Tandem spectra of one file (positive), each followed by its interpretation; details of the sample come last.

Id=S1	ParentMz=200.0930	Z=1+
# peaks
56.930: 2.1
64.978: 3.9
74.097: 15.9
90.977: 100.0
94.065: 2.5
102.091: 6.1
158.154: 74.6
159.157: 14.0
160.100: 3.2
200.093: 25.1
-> Fragments with one fitting formula: 102.091 C5H12NO+, 74.097 C4H12N+. Observed at 278 s.

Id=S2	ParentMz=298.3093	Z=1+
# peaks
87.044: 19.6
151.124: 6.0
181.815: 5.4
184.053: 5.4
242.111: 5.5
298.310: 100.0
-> Tentative composition C19H40NO+. Observed at 278 s.

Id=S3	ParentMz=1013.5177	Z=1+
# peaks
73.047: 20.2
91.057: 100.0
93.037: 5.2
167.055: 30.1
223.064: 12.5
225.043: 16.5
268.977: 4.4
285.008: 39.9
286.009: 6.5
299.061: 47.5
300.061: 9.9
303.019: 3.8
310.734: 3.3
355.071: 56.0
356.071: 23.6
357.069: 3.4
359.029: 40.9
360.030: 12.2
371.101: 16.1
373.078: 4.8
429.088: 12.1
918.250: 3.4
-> Reads as siloxane background ion. (p = 0.95). Observed at 283 s.

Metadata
Mass spectrometer: Q Exactive
This injection: method: Kinetex 1.3 um C18; run type: blank
Project: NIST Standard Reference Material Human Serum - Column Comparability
Tags: GNPS, NIST, Serum, Chromatography
Repository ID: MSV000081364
